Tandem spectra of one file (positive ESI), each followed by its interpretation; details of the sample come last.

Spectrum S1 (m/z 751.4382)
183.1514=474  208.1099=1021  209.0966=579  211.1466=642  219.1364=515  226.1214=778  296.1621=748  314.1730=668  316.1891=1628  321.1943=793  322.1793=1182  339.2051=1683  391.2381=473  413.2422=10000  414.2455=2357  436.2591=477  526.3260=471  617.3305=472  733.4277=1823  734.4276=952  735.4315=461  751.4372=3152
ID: Neutral losses: H2O to 733.4277. Ranked ion formulas (unconfirmed): C39H63N2O12+, score 0.11. Observed at 3.1 min.

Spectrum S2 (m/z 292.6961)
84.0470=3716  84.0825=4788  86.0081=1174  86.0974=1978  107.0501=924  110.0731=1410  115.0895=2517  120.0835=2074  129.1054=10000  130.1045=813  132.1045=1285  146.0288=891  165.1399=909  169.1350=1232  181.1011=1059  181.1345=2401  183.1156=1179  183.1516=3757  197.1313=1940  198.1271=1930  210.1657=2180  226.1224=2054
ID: Small ions: 86.0974 C5H12N+, 84.0825 C5H10N+. Possible markers: 86.0974 (leucine or isoleucine immonium), 84.0825 (lysine or pipecolate immonium). Observed at 2.9 min.

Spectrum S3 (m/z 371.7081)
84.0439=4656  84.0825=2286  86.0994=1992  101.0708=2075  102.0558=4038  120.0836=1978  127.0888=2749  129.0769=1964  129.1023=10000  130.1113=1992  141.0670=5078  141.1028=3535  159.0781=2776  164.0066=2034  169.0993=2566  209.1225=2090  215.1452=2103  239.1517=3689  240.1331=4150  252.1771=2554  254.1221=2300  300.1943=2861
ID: Small ions: 102.0558 C4H8NO2+, 101.0708 C4H9N2O+, 84.0825 C5H10N+. Possible markers: 84.0825 (lysine or pipecolate immonium). Observed at 2.2 min.

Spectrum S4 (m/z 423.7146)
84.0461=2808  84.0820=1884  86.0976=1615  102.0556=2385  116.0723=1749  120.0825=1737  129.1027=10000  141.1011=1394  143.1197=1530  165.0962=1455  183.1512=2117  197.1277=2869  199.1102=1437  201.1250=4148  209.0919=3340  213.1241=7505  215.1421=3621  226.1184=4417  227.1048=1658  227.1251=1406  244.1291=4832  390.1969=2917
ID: Small ions: 143.1197 C7H15N2O+, 116.0723 C5H10NO2+, 102.0556 C4H8NO2+, 86.0976 C5H12N+, 84.0820 C5H10N+, 84.0461 C4H6NO+. Possible markers: 86.0976 (leucine or isoleucine immonium), 84.0820 (lysine or pipecolate immonium), 84.0461 (glutamate or glutamine fragment). Observed at 2.3 min.

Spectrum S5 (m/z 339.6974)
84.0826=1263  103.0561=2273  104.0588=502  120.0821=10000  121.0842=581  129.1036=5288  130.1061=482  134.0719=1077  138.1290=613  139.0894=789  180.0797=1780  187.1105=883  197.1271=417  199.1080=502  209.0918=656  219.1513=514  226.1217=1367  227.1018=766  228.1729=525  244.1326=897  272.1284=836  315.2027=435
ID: Small ions: 138.1290 C9H16N+, 84.0826 C5H10N+. Observed at 2.5 min.

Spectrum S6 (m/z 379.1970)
84.0826=4023 [C5H10N+]  86.0980=4011 [C5H12N+]  110.0726=6675  112.0874=5010 [C5H10N3+]  120.0829=6855  129.1052=10000  136.0410=2615 [C7H6NO2+]  136.0789=9312  153.0664=2878  156.0812=2542 [C11H10N+]  157.1001=7930  170.0624=3096  183.1243=3025 [C8H15N4O+]  185.0949=6460  197.1309=2422  199.1104=4844  200.0629=2361 [C5H11N3NaO4+]  201.1285=4060 [C14H17O+]  227.1072=6724  233.0640=2747 [C8H10N4NaO3+]  253.1702=5132 [C15H22N2Na+]  340.1957=2434
ID: C16H28N4NaO5+; most likely C16H28N4O5 as [M+Na]+. No structure assigned. This ion alone may not settle the call. Observed at 2.7 min.

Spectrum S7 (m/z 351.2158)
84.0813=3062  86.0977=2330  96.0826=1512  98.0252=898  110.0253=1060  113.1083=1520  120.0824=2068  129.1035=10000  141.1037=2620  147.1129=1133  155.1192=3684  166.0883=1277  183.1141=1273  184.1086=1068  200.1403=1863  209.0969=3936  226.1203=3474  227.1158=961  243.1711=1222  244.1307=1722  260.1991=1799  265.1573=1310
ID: Small ions: 113.1083 C6H13N2+, 98.0252 C4H4NO2+, 96.0826 C6H10N+, 86.0977 C5H12N+, 84.0813 C5H10N+. Possible markers: 86.0977 (leucine or isoleucine immonium), 84.0813 (lysine or pipecolate immonium). Observed at 3.1 min.

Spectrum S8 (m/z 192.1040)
78.0512=264  82.0669=259 [C5H8N+]  91.0556=281 [C7H7+]  92.0529=355  105.0704=1517 [C8H9+]  106.0668=1542 [C7H8N+]  107.0736=2269  108.0823=2168 [C7H10N+]  109.0901=380  111.0722=308  122.0625=292  132.0827=397 [C9H10N+]  134.0609=4363 [C8H8NO+]  135.0663=303  149.0853=3328  150.0937=5127  151.0974=1283  164.0753=363  174.0946=774  175.0948=333  181.0766=300  192.1042=10000 [C11H14NO2+ (precursor)]
ID: Composition C11H14NO2+; not identified further. Likely class: Pyridines and derivatives. Observed at 2.5 min.

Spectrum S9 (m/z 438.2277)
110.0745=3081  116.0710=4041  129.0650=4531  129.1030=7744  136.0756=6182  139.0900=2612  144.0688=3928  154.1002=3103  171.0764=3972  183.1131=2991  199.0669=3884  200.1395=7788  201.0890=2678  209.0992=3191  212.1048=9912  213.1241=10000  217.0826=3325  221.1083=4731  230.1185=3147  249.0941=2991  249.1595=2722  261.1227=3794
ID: Small ions: 116.0710 C5H10NO2+. Observed at 2.1 min.

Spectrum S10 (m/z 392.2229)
110.0728=512  120.0823=786 [C8H10N+]  129.1048=869  136.0776=1368 [C8H10NO+]  166.0913=401  182.0845=962  183.1514=1028 [C10H19N2O+]  211.1469=522 [C16H19+]  214.1009=942  233.1331=660 [C18H17+]  260.1040=428 [C13H14N3O3+]  279.1383=10000 [C19H19O2+]  280.1408=1121  281.1391=400 [C15H21O5+]
ID: C20H30N3O5+; most likely C20H29N3O5 as [M+H]+. No structure assigned. This scan alone may not settle the call. Observed at 2.9 min.

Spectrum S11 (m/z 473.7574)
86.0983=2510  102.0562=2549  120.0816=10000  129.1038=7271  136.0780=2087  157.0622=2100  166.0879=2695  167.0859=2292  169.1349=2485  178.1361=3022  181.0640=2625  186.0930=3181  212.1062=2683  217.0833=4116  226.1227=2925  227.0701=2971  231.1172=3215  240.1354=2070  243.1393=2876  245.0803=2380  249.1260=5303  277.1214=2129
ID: Small ions: 102.0562 C4H8NO2+, 86.0983 C5H12N+. Observed at 3.0 min.

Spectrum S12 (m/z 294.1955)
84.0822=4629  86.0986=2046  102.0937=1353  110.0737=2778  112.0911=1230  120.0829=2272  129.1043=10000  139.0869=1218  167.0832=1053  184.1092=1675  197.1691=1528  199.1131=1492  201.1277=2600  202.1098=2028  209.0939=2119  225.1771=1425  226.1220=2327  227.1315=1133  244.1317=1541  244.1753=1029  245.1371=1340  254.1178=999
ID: Small ions: 84.0822 C5H10N+. Possible markers: 84.0822 (lysine or pipecolate immonium). Observed at 2.7 min.

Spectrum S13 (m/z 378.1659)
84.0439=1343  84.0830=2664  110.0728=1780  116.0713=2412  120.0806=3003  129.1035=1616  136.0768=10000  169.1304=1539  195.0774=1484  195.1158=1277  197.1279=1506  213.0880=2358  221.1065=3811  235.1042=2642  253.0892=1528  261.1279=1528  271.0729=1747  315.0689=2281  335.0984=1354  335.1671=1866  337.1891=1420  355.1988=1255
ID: Small ions: 116.0713 C5H10NO2+. Observed at 2.1 min.

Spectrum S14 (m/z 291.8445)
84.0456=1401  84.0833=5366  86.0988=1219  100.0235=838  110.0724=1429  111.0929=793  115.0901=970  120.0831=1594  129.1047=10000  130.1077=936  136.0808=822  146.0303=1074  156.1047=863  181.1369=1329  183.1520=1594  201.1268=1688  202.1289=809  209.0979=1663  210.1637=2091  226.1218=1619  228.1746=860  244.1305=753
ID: Small ions: 84.0456 C4H6NO+. Observed at 2.8 min.

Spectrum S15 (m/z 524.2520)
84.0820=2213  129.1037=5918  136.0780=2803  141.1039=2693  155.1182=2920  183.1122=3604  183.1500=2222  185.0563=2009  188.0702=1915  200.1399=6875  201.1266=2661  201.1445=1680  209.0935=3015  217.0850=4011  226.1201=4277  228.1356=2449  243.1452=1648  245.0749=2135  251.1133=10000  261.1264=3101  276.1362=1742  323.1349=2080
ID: Small ions: 84.0820 C5H10N+. Possible markers: 84.0820 (lysine or pipecolate immonium). Observed at 2.2 min.

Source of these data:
Source given for the study: environmental samples
Acquired on: maXis
Preparation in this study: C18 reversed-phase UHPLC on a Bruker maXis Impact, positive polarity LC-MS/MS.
Material: bacterial isolate
Setting: cave
Data set: Cave Bacteria Metabolic Profiling
